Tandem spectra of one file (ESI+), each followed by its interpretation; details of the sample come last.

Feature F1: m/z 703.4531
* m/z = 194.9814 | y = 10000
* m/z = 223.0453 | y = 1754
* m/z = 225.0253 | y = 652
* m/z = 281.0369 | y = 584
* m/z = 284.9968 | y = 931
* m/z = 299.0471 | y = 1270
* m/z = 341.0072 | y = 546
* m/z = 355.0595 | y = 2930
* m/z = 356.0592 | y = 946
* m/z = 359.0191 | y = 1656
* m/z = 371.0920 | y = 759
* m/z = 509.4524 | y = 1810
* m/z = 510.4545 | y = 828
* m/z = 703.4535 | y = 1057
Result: Ion formula probably C35H69NaO10P+. Retention time: 6.9 min.
Peak assignments: 509.4524 = C30H62NaO4+ | 703.4535 = precursor

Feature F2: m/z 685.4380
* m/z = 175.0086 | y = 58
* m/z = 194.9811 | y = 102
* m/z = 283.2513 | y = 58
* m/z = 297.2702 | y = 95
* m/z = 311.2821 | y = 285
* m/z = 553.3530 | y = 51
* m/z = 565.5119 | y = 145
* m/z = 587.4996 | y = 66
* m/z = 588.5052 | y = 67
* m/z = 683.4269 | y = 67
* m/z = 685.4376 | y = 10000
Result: Ion formula C42H63NaO4P+; adduct and structure open. Another ion of the same compound would help confirm this. Retention time: 8.3 min.

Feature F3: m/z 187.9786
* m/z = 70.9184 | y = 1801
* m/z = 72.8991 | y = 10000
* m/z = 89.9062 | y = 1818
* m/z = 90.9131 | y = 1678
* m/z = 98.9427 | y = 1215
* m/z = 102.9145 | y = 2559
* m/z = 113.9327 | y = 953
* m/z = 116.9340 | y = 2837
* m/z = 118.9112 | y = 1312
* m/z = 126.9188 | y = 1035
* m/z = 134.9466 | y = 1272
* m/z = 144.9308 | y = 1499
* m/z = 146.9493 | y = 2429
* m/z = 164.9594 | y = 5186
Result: Reads as inorganic or metal-containing ion. Retention time: 9.5 min.

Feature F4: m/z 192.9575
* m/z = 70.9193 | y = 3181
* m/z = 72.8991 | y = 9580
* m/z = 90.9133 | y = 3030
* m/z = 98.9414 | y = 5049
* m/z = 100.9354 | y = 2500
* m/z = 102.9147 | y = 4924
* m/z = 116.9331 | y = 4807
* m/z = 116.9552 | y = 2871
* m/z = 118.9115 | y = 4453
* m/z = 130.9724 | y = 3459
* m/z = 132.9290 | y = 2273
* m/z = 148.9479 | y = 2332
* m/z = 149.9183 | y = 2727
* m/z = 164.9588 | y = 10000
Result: Reads as inorganic or metal-containing ion. Retention time: 9.5 min.

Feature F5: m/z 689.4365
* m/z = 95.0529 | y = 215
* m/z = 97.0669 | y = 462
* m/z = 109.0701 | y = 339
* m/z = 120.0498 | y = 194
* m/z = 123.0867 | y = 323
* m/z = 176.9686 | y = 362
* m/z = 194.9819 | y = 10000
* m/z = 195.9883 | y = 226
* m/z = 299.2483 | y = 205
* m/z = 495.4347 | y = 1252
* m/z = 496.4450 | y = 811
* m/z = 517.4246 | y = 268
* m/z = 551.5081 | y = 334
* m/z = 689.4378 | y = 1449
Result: Ion formula probably C34H67NaO10P+. Retention time: 6.1 min.

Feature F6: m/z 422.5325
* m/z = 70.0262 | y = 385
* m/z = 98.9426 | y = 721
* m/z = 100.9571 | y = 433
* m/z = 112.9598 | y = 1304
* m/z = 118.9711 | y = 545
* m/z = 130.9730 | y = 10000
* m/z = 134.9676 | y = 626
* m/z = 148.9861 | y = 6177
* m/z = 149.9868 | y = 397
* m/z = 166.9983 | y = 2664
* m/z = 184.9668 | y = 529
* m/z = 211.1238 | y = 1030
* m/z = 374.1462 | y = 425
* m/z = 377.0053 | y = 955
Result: Reads as inorganic or metal-containing ion. Retention time: 4.6 min.

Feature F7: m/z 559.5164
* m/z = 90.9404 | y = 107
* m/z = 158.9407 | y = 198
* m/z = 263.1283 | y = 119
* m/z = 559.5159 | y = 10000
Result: Reads as inorganic or metal-containing ion. This scan alone may not settle the call. Retention time: 8.6 min.

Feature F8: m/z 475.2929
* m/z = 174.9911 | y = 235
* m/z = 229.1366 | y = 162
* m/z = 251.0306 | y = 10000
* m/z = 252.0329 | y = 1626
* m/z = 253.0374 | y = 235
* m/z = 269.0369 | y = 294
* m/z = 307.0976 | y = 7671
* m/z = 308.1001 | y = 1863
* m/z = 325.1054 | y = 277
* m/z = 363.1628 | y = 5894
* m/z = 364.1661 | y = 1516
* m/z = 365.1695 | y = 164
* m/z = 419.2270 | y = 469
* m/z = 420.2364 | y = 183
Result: Ion formula probably C26H35N8O+. Another ion of the same compound would help confirm this. Some main peaks are unassigned, so the spectrum may be mixed. Retention time: 5.7 min.

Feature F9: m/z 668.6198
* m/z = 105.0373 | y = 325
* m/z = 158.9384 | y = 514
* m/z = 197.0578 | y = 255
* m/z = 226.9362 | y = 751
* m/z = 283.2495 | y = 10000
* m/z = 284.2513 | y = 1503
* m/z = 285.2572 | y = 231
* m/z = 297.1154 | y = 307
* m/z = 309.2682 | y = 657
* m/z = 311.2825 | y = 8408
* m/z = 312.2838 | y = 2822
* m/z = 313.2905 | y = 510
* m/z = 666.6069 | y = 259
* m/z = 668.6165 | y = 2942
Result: Ion formula probably C41H82NO5+. The call may need more than this one scan. Retention time: 8.8 min.

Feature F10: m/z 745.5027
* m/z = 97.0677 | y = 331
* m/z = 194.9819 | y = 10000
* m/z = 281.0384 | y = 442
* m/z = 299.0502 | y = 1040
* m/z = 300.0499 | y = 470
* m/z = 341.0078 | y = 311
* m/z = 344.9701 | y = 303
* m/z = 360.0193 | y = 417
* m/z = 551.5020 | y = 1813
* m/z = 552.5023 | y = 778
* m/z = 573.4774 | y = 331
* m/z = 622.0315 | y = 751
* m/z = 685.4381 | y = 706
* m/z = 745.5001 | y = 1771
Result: Ion formula probably C40H74O10P+. The call may need more than this one scan. Some main peaks are unassigned, so the spectrum may be mixed. Retention time: 7.2 min.

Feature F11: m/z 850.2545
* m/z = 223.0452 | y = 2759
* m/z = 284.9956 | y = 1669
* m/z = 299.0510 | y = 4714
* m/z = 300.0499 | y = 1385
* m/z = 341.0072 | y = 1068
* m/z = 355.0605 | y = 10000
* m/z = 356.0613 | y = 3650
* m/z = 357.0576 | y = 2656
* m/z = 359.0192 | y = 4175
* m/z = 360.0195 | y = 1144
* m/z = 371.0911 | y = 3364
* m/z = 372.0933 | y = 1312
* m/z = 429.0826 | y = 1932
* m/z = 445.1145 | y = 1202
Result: Ion formula probably C42H44NO18+. Another ion of the same compound would help confirm this. Retention time: 7.6 min.
Peak assignments: 223.0452 = C7H11O8+ | 284.9956 = C6H7NO12+• | 300.0499 = C15H10NO6+ | 360.0195 = C12H10NO12+ | 371.0911 = C23H15O5+ | 429.0826 = C21H17O10+ | 445.1145 = C22H21O10+

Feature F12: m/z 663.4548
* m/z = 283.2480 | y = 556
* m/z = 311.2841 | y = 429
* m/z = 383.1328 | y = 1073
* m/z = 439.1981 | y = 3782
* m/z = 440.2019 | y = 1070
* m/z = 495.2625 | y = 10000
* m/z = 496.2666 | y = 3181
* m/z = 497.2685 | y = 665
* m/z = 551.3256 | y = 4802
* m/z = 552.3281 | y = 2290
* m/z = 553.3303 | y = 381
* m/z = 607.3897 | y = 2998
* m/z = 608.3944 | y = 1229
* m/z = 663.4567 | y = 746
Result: Ion formula C42H64O4P+; adduct and structure open. This scan alone may not settle the call. Retention time: 8.4 min.

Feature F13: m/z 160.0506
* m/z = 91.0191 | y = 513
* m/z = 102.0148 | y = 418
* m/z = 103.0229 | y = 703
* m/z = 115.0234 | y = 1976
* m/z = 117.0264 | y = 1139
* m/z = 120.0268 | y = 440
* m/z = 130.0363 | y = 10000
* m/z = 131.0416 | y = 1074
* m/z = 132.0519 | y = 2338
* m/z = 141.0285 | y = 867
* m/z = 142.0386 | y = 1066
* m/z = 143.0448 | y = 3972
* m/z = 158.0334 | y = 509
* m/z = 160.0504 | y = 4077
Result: Mass differences fit H2O to 142.0386. Retention time: 7.3 min.

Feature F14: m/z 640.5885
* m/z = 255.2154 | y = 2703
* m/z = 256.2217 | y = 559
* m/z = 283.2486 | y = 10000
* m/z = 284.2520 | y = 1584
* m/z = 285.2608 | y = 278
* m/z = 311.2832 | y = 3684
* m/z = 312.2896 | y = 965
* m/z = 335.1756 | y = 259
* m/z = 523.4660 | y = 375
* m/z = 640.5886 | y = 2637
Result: Ion formula probably C39H78NO5+. Retention time: 8.2 min.

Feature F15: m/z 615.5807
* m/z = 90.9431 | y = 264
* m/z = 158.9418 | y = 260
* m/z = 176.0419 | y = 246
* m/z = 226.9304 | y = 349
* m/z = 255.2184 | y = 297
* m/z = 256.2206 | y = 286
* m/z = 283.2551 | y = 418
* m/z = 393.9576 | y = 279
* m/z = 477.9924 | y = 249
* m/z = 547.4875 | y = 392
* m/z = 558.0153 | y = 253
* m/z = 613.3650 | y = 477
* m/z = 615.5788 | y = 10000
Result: Reads as inorganic or metal-containing ion. This scan alone may not settle the call. Retention time: 9.0 min.

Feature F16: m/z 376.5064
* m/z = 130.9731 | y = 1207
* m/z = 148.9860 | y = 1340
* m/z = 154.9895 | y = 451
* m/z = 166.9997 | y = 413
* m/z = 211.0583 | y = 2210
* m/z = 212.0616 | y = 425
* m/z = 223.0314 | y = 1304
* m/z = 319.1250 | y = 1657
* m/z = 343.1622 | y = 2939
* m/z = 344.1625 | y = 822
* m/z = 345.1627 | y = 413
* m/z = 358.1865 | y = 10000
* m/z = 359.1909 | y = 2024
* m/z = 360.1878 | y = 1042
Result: Reads as inorganic or metal-containing ion. This scan alone may not settle the call. Retention time: 4.6 min.

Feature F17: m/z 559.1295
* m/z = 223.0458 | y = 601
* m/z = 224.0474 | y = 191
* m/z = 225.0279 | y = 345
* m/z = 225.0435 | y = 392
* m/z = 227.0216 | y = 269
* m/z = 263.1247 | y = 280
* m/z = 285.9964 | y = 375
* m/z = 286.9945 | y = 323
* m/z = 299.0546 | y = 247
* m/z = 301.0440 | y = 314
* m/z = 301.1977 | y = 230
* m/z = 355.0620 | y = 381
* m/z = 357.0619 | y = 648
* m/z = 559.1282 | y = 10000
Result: Ion formula probably C26H25ClN6NaO3S+. This scan alone may not settle the call. Retention time: 6.2 min.
Peak assignments: 286.9945 = C10H5ClN4NaO3+ | 299.0546 = C15H8N4NaO2+ | 357.0619 = C17H11ClN6Na+ | 559.1282 = precursor
Structure candidates for C26H25ClN6O3S [M+Na]+, most likely first: N#CCCN(C1CCCC1)S(=O)(=O)c1ccc(Nc2ncc3c(n2)-c2ccc(Cl)cc2NC(=O)C3)cc1: 0.08 | [C-]#[N+]CCN(C1CCCC1)S(=O)(=O)c1ccc(Nc2ncc3c(n2)-c2ccc(Cl)cc2NC(=O)C3)cc1: 0.03 | not listed: 0.89

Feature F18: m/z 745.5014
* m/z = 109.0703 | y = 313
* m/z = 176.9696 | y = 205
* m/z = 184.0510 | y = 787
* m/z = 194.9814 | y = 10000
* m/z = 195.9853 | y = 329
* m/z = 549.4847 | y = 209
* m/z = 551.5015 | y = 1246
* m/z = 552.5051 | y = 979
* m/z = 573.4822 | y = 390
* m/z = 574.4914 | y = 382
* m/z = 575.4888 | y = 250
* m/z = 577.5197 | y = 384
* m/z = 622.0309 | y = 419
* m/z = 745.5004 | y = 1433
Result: Ion formula probably C38H75NaO10P+. Retention time: 6.7 min.

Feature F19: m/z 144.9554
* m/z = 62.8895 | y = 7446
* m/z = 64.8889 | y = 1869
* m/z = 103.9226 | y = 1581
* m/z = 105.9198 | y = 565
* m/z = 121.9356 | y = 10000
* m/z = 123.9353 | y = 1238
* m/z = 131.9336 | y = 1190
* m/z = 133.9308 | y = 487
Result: Reads as inorganic or metal-containing ion. Retention time: 9.3 min.

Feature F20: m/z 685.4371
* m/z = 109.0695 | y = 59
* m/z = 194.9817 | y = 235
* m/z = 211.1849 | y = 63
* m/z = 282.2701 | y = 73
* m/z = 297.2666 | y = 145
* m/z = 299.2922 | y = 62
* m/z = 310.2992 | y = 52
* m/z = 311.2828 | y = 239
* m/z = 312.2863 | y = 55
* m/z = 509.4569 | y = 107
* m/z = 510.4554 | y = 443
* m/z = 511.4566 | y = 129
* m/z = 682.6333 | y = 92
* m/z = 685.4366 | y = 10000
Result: Ion formula probably C37H67O7P2+. This scan alone may not settle the call. Retention time: 7.3 min.

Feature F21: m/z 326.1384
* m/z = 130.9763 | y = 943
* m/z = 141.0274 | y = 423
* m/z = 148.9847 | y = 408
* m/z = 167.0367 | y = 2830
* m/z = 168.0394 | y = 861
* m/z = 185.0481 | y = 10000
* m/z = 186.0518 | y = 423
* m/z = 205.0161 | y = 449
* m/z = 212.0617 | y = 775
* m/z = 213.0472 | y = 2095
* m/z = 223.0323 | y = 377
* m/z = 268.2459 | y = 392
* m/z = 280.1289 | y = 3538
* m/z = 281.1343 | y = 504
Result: C19H20NO4+; most likely C19H19NO4 as [M+H]+. No structure assigned. Retention time: 4.6 min.
Peak assignments: 185.0481 = C11H7NO2+•

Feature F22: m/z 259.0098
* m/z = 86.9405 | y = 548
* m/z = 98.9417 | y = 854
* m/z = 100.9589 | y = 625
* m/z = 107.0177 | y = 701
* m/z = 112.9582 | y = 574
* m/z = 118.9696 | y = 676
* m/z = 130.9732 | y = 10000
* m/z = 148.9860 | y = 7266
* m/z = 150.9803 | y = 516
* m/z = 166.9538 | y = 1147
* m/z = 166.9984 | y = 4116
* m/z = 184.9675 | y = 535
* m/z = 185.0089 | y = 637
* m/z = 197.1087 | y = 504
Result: Reads as inorganic or metal-containing ion. This scan alone may not settle the call. Retention time: 4.4 min.

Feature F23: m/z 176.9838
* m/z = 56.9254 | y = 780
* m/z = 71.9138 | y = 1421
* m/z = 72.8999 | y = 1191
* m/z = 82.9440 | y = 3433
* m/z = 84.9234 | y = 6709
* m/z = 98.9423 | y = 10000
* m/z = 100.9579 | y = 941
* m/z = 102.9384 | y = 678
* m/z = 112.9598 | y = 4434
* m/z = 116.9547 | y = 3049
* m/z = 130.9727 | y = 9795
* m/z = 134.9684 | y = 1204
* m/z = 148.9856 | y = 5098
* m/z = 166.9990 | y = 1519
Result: Reads as inorganic or metal-containing ion. Retention time: 9.5 min.

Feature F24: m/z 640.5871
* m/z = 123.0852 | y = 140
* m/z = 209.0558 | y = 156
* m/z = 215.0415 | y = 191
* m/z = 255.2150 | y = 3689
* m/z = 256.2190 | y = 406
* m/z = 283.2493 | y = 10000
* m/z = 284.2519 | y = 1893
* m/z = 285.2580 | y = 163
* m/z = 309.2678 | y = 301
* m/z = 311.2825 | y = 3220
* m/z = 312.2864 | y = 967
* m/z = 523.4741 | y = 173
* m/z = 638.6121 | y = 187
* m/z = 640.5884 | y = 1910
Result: Ion formula probably C39H78NO5+. Retention time: 6.7 min.

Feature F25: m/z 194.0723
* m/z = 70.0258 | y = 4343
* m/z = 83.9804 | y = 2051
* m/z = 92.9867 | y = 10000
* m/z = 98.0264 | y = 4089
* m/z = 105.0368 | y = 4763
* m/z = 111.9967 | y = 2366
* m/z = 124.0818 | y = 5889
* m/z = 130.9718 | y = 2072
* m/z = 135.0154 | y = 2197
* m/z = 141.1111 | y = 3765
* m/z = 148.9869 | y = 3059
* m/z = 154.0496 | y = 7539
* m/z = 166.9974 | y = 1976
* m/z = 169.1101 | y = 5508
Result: No confident match or formula. Retention time: 4.2 min.

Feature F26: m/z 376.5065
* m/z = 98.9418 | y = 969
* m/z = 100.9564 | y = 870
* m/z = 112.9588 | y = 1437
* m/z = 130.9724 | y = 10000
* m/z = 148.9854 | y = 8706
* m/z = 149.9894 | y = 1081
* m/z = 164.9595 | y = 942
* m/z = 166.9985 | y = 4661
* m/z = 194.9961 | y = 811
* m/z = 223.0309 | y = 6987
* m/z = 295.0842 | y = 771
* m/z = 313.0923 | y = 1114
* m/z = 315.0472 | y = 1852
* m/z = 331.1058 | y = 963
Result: Reads as inorganic or metal-containing ion. This scan alone may not settle the call. Retention time: 9.6 min.

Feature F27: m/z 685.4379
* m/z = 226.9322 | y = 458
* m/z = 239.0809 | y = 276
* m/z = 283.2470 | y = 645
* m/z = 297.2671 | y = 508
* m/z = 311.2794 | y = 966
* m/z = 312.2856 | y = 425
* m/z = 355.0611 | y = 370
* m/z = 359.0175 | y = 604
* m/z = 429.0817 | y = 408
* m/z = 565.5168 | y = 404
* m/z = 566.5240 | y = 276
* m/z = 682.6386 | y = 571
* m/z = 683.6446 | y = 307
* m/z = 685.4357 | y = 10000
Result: Ion formula C42H63NaO4P+; adduct and structure open. Another ion of the same compound would help confirm this. Retention time: 8.9 min.

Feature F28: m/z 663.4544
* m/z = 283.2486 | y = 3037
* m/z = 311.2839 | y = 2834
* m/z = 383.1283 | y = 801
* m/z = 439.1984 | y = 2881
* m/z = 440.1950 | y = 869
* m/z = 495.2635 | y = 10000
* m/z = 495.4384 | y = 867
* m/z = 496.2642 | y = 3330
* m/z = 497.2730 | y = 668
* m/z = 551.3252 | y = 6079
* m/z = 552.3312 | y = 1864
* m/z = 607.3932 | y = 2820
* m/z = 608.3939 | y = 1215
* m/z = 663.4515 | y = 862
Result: [M+H]+ of C42H63O4P; best candidate, uncertain: Tris(2,4-di-tert-butylphenyl)phosphate, CC(C)(C)c1ccc(OP(=O)(Oc2ccc(C(C)(C)C)cc2C(C)(C)C)Oc2ccc(C(C)(C)C)cc2C(C)(C)C)c(C(C)(C)C)c1. Retention time: 7.1 min.

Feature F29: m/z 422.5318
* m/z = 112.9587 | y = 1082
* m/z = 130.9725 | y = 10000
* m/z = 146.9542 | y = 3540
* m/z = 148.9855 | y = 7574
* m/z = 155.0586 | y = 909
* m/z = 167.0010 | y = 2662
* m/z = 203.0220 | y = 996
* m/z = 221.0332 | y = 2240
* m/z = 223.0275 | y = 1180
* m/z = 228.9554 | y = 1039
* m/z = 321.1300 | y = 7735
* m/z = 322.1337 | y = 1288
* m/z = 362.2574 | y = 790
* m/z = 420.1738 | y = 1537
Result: Reads as inorganic or metal-containing ion. This scan alone may not settle the call. Retention time: 5.2 min.

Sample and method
Organism: Staphylococcus sp.
Acquired on: impact HD
Sample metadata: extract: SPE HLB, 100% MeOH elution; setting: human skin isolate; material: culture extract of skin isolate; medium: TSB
Data set: Human Skin Microbiome Isolates
